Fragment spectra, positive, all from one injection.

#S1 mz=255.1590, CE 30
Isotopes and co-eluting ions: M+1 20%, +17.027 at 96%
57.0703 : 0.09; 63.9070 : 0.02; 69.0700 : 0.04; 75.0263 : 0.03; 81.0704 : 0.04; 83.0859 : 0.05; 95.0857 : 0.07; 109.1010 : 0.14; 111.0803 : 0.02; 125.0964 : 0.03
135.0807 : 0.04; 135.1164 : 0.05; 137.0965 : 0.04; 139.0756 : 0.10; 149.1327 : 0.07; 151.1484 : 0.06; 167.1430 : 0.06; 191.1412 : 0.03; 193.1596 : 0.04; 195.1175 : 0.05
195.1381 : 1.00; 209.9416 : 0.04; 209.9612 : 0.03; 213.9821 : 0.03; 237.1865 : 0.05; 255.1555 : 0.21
C14H23O4+; most likely C14H22O4 as [M+H]+. No structure assigned. (p = 0.89). tR 893 s.
Annotated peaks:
57.0703 C4H9+
69.0700 C5H9+
81.0704 C6H9+
83.0859 C6H11+
95.0857 C7H11+
109.1010 C8H13+
135.1164 C10H15+
137.0965 C9H13O+
139.0756 C8H11O2+
149.1327 C11H17+
151.1484 C11H19+
167.1430 C11H19O+ loss of C3H4O3
195.1381 C12H19O2+ loss of C2H4O2

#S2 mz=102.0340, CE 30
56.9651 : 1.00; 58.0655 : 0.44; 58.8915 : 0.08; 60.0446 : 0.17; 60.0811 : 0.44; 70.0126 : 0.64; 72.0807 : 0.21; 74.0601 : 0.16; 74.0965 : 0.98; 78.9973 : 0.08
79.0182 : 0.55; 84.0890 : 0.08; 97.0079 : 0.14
No formula scored well. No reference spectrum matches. The spectrum may be mixed. tR 893 s.

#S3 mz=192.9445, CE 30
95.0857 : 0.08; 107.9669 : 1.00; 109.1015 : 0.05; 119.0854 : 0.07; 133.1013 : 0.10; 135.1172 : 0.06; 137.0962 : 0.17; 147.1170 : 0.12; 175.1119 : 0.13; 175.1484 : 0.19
No formula scored well. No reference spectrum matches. tR 894 s.

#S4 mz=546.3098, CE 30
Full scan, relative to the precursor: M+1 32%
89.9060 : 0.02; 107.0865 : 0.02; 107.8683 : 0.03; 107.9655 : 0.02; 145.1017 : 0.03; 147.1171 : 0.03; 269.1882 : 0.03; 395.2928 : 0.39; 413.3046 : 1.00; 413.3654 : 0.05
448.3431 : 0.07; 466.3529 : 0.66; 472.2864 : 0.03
Ion formula probably C27H48NO8S+. tR 894 s.

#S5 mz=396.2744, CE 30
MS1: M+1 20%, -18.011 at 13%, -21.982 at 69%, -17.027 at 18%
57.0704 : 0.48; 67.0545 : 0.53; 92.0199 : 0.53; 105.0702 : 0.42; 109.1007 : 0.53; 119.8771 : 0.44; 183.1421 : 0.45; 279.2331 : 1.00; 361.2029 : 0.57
Ion formula probably C22H38NO5+. (p = 0.76). tR 894 s.
Possible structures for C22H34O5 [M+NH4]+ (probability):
12% CCCCCCCCCCCC(CC1=CC(=O)C=C(OC)C1=O)OC(C)=O
88% something else
Annotated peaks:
57.0704 C4H9+
67.0545 C5H7+
105.0702 C8H9+
109.1007 C8H13+
279.2331 C18H31O2+

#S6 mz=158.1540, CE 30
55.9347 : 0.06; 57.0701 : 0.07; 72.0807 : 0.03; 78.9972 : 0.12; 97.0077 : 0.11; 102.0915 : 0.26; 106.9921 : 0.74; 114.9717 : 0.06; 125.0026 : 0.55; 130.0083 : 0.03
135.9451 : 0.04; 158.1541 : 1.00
Ion formula probably C9H20NO+. Much of the strong signal is not assigned to this ion. The spectrum may be mixed. tR 895 s.

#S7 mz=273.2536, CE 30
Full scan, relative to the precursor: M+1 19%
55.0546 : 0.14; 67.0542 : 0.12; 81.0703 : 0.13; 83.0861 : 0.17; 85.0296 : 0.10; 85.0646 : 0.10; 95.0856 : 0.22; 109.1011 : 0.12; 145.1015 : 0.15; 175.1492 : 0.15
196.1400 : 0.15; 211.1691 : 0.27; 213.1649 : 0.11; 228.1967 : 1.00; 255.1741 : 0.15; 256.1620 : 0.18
Mass differences fit C2H7N to 228.1967. Tentative formulas, best first: C15H33N2O2+ 0.66. Top candidate: [M+H]+ of C15H32N2O2. If C15H33N2O2+: peaks explained: 228.1967 C13H26NO2+, 145.1015 C11H13+, 109.1011 C8H13+, 95.0856 C7H11+, 85.0646 C5H9O+, 83.0861 C6H11+, 81.0703 C6H9+, 67.0542 C5H7+, 55.0546 C4H7+. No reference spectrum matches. tR 895 s.

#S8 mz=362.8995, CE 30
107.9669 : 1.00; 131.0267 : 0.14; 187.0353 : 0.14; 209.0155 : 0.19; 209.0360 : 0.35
Probably not a sample metabolite as such: salt cluster ion, N4O12Na5+. This scan alone may not settle the call. (p = 0.95). tR 895 s.

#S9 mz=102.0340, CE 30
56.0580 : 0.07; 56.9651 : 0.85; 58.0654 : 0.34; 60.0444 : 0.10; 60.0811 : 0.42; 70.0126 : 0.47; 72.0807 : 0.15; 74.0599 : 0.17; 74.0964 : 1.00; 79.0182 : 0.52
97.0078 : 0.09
No formula scored well. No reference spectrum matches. The spectrum may be mixed. tR 899 s.

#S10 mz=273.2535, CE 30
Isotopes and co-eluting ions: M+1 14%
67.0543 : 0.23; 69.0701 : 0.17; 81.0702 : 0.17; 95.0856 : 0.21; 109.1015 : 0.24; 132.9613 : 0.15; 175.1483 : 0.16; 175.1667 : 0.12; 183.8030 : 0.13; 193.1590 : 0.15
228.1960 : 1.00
Mass differences fit C2H7N to 228.1960. Tentative formulas, best first: C15H33N2O2+ 0.60. Top candidate: [M+H]+ of C15H32N2O2. If C15H33N2O2+: assigned ions: 228.1960 C13H26NO2+, 109.1015 C8H13+, 95.0856 C7H11+, 81.0702 C6H9+, 69.0701 C5H9+, 67.0543 C5H7+. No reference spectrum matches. tR 902 s.

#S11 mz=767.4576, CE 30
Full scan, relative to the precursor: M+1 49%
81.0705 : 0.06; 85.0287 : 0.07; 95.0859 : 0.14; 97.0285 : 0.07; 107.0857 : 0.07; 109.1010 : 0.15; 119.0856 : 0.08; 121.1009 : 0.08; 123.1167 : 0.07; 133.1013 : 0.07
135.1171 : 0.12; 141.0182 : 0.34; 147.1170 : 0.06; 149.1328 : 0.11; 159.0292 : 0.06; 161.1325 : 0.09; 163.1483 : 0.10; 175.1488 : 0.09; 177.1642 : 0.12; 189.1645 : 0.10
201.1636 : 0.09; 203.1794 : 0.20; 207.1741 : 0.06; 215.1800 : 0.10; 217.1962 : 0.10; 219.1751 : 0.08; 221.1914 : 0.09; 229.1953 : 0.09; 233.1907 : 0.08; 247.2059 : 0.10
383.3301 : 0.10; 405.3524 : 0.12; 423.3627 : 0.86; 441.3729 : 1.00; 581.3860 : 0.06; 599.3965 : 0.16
[M+H]+ of C41H66O13; probably Soyasaponin IV, CC1(C)CC(O)C2(C)CCC3(C)C(=CCC4C5(C)CCC(OC6OC(C(=O)O)C(O)C(O)C6OC6OCC(O)C(O)C6O)C(C)(CO)C5CCC43C)C2C1 or a near isomer. (p = 0.81). tR 902 s.
Possible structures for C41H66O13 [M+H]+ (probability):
30% Soyasaponin IV, CC1(C)CC(O)C2(C)CCC3(C)C(=CCC4C5(C)CCC(OC6OC(C(=O)O)C(O)C(O)C6OC6OCC(O)C(O)C6O)C(C)(CO)C5CCC43C)C2C1
5% CC1(C)CC(O)C2(C)CCC3(C)C(=CCC4C5(C)CCC(OC6OC(C(=O)O)C(O)C(O)C6OC6OC(CO)C(O)C6O)C(C)(CO)C5CCC43C)C2C1
65% something else
Annotated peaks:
81.0705 C6H9+
85.0287 C4H5O2+
95.0859 C7H11+
97.0285 C5H5O2+
107.0857 C8H11+
109.1010 C8H13+
119.0856 C9H11+
121.1009 C9H13+
123.1167 C9H15+
133.1013 C10H13+
135.1171 C10H15+
141.0182 C6H5O4+
147.1170 C11H15+
149.1328 C11H17+
159.0292 C6H7O5+
161.1325 C12H17+
163.1483 C12H19+
175.1488 C13H19+
177.1642 C13H21+
189.1645 C14H21+
201.1636 C15H21+
203.1794 C15H23+
207.1741 C14H23O+
215.1800 C16H23+
217.1962 C16H25+
219.1751 C15H23O+
229.1953 C17H25+
233.1907 C16H25O+
247.2059 C17H27O+
383.3301 C27H43O+
405.3524 C30H45+
423.3627 C30H47O+
441.3729 C30H49O2+
599.3965 C36H55O7+

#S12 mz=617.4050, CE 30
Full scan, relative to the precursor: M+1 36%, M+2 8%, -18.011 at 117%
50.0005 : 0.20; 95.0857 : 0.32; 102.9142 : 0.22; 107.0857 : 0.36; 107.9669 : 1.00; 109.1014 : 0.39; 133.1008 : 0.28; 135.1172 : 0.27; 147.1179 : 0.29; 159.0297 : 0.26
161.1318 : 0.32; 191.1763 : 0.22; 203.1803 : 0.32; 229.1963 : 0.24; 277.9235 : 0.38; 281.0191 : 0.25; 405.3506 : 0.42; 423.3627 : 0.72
Ion formula probably C36H57O8+. (p = 0.80). tR 903 s.
Annotated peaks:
95.0857 C7H11+
107.0857 C8H11+
109.1014 C8H13+
133.1008 C10H13+
135.1172 C10H15+
147.1179 C11H15+
159.0297 C6H7O5+
161.1318 C12H17+
203.1803 C15H23+
229.1963 C17H25+
423.3627 C30H47O+

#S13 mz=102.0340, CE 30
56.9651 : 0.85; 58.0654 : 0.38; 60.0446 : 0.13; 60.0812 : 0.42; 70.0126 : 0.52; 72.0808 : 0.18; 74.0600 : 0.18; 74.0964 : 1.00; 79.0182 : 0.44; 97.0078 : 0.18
No formula scored well. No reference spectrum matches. The spectrum may be mixed. tR 904 s.

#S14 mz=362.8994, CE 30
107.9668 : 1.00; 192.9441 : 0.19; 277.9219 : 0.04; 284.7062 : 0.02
Probably not a sample metabolite as such: salt cluster ion, N4O12Na5+. (p = 0.97). tR 905 s.

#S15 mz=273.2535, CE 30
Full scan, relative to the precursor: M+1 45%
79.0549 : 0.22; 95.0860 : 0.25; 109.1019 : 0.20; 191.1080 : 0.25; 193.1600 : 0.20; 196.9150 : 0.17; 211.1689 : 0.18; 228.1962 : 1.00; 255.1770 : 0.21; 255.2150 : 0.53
Mass differences fit C2H7N to 228.1962. No formula scored well. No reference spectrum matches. tR 907 s.

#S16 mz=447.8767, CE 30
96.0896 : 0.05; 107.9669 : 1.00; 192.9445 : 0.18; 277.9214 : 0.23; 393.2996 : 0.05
Probably not a sample metabolite as such: salt cluster ion, N5O15Na6+. (p = 0.84). tR 908 s.

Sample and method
MS platform: Thermo Q Exactive Orbitrap
Run type: pooled QC
Sample: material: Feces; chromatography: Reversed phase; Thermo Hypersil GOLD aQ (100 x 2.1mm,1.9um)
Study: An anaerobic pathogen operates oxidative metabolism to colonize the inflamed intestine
